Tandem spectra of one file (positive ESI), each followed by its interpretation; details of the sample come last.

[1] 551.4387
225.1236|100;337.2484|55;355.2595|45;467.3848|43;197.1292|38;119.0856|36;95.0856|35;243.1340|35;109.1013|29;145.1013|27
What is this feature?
Ion formula probably C32H59N2O5+. This scan alone may not settle the call. (p = 0.70). Observed at 6.0 min.
Peak formulas, by exact mass: m/z 95.0856 C7H11+; m/z 109.1013 C8H13+; m/z 119.0856 C9H11+; m/z 145.1013 C11H13+; m/z 197.1292 C10H17N2O2+; m/z 225.1236 C11H17N2O3+; m/z 243.1340 C11H19N2O4+; m/z 337.2484 C19H33N2O3+; m/z 355.2595 C19H35N2O4+; m/z 467.3848 C27H51N2O4+ loss of C5H8O

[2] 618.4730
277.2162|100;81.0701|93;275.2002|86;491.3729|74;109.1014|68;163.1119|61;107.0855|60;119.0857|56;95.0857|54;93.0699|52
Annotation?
Candidate ion formulas, none certain: C37H64NO6+, score 0.82. If right, neutral C37H60O6, [M+NH4]+. Under C37H64NO6+: fragment formulas: 491.3729 C30H51O5+, 277.2162 C18H29O2+, 275.2002 C18H27O2+, 163.1119 C11H15O+, 119.0857 C9H11+, 109.1014 C8H13+, 107.0855 C8H11+, 95.0857 C7H11+, 93.0699 C7H9+, 81.0701 C6H9+. Observed at 6.0 min.

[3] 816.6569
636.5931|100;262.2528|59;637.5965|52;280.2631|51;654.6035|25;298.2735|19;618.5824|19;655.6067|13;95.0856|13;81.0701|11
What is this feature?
C46H90NO10+; most likely C46H89NO10 as [M+H]+. No structure assigned. (p = 0.85). Observed at 6.0 min.
Peak formulas, by exact mass: m/z 81.0701 C6H9+; m/z 95.0856 C7H11+; m/z 262.2528 C18H32N+; m/z 280.2631 C18H34NO+; m/z 298.2735 C18H36NO2+; m/z 618.5824 C40H76NO3+; m/z 636.5931 C40H78NO4+; m/z 654.6035 C40H80NO5+

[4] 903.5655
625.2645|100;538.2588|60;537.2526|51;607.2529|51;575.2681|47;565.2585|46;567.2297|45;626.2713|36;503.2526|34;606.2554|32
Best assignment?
[M+H]+ of C55H74N4O7; a weak lead is C=Cc1c(C)c2cc3nc(c4c5nc(cc6[nH]c(cc1[nH]2)c(C)c6CC)C(C)=C5C(=O)OC4(O)C(=O)OC)C(CCC(=O)OCC=C(C)CCCC(C)CCCC(C)CCCC(C)C)C3C or something close to it. Likely class: Tetrapyrroles and derivatives. This scan alone may not settle the call. (p = 0.55). Observed at 6.0 min.
Chance of each structure for C55H74N4O7 [M+H]+: C=Cc1c(C)c2cc3nc(c4c5nc(cc6[nH]c(cc1[nH]2)c(C)c6CC)C(C)=C5C(=O)OC4(O)C(=O)OC)C(CCC(=O)OCC=C(C)CCCC(C)CCCC(C)CCCC(C)C)C3C 0.55; something else 0.45
Peak formulas, by exact mass: m/z 537.2526 C32H33N4O4+; m/z 538.2588 C34H36NO5+; m/z 565.2585 C36H37O6+; m/z 575.2681 C35H35N4O4+; m/z 607.2529 C35H35N4O6+; m/z 625.2645 C35H37N4O7+; m/z 626.2713 C35H38N4O7+•

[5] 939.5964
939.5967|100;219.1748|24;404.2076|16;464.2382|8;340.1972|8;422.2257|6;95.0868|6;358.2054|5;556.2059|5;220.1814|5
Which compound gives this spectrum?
Ion formula probably C56H84NaO10+. (p = 0.62). Observed at 6.0 min.
Chance of each structure for C56H84O10 [M+Na]+: CC(C)(C)c1cc(CCC(=O)OCC(CO)(COC(=O)CCc2cc(C(C)(C)C)c(O)c(C(C)(C)C)c2)COC(=O)CCc2cc(C(C)(C)C)c(O)c(C(C)(C)C)c2)cc(C(C)(C)C)c1O 0.34; something else 0.66
Peak formulas, by exact mass: m/z 219.1748 C15H23O+; m/z 220.1814 C15H24O+•; m/z 464.2382 C23H37NaO8+•; m/z 556.2059 C31H33NaO8+•; m/z 939.5967 C56H84NaO10+ precursor

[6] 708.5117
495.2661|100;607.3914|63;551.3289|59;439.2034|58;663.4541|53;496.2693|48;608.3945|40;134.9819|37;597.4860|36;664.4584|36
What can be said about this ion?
Losses from the precursor: C2H7N to 663.4541. Candidate ion formulas, none certain: C37H76NO7P2+, score 0.09. Observed at 6.0 min.

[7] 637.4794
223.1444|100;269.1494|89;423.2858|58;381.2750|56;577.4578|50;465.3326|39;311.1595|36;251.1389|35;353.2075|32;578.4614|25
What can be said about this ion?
Losses from the precursor: C2H4O2 to 577.4578. Candidate ion formulas, none certain: C36H65N2O7+, score 0.54. Under C36H65N2O7+: fragments: 577.4578 C34H61N2O5+, 465.3326 C26H45N2O5+, 423.2858 C23H39N2O5+, 381.2750 C21H37N2O4+, 353.2075 C18H29N2O5+, 311.1595 C15H23N2O5+, 269.1494 C13H21N2O4+, 251.1389 C13H19N2O3+, 223.1444 C12H19N2O2+. Observed at 6.1 min.

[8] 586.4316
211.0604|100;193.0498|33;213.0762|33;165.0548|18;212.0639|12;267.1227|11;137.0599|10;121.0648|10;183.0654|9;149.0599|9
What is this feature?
Ion formula probably C32H60NO8+. (p = 0.62). Observed at 6.1 min.
Peak formulas, by exact mass: m/z 121.0648 C8H9O+; m/z 137.0599 C8H9O2+; m/z 149.0599 C9H9O2+; m/z 165.0548 C9H9O3+; m/z 183.0654 C9H11O4+; m/z 193.0498 C10H9O4+; m/z 211.0604 C10H11O5+; m/z 213.0762 C10H13O5+; m/z 267.1227 C14H19O5+

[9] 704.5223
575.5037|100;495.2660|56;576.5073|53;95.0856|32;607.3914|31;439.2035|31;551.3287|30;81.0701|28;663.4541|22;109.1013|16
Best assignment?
[M+NH4]+ of C38H71O8P; a weak lead is CCCCC=CCC=CCCCCCCCC(=O)OC(COC(=O)CCCCCCCCCCCCCCCC)COP(=O)(O)OC or something close to it. Observed at 6.0 min.

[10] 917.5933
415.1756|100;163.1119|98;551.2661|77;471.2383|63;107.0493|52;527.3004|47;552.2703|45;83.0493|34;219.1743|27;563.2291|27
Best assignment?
C56H87O6P2+; most likely C28H43O3P as [2M+H]+. No structure assigned. Another ion of the same compound would help confirm this. (p = 0.72). Observed at 6.0 min.
Peak formulas, by exact mass: m/z 83.0493 C5H7O+; m/z 107.0493 C7H7O+; m/z 163.1119 C11H15O+; m/z 219.1743 C15H23O+; m/z 551.2661 C29H45O6P2+

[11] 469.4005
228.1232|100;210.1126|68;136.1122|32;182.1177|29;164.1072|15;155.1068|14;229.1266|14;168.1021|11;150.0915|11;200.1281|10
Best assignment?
Candidate ion formulas, none certain: C27H53N2O4+, score 0.54. If right, neutral C27H52N2O4, [M+H]+. Under C27H53N2O4+: fragments: 228.1232 C11H18NO4+, 210.1126 C11H16NO3+, 200.1281 C10H18NO3+, 182.1177 C10H16NO2+, 168.1021 C9H14NO2+, 164.1072 C10H14NO+, 155.1068 C9H15O2+, 150.0915 C9H12NO+, 136.1122 C9H14N+. Observed at 6.0 min.

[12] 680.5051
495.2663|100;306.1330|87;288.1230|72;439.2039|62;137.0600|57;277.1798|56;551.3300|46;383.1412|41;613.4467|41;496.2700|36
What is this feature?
Unassigned. Observed at 6.1 min.

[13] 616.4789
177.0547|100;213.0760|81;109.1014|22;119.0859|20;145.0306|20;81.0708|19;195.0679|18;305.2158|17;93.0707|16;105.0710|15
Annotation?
By mass alone: 119.0859 C9H11+, 109.1014 C8H13+, 93.0707 C7H9+, 81.0708 C6H9+. Observed at 6.1 min.

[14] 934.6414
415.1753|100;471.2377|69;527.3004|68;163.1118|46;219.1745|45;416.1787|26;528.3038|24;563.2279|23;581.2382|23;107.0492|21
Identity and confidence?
Tentatively CC(C)(C)c1cc(CCC(=O)OCC(CO)(COC(=O)CCc2cc(C(C)(C)C)c(O)c(C(C)(C)C)c2)COC(=O)CCc2cc(C(C)(C)C)c(O)c(C(C)(C)C)c2)cc(C(C)(C)C)c1O (C56H84O10, [M+NH4]+). (p = 0.64). Observed at 6.0 min.
Chance of each structure for C56H84O10 [M+NH4]+: CC(C)(C)c1cc(CCC(=O)OCC(CO)(COC(=O)CCc2cc(C(C)(C)C)c(O)c(C(C)(C)C)c2)COC(=O)CCc2cc(C(C)(C)C)c(O)c(C(C)(C)C)c2)cc(C(C)(C)C)c1O 0.64; something else 0.36
Peak formulas, by exact mass: m/z 107.0492 C7H7O+; m/z 163.1118 C11H15O+; m/z 219.1745 C15H23O+; m/z 415.1753 C23H27O7+; m/z 471.2377 C27H35O7+; m/z 527.3004 C31H43O7+; m/z 581.2382 C32H37O10+

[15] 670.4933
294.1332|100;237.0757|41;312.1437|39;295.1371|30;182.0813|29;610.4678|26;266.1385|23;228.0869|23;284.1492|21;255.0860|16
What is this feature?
Not annotated. Observed at 6.1 min.

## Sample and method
Species: Zea mays
Mass spectrometer: Q-Exactive
Preparation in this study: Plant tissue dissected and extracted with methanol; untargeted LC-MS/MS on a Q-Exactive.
Treatment: untreated control
Extract: methanol
Material: corn plant tissue
Dataset: Corn-Bacillus Interaction V
Keywords: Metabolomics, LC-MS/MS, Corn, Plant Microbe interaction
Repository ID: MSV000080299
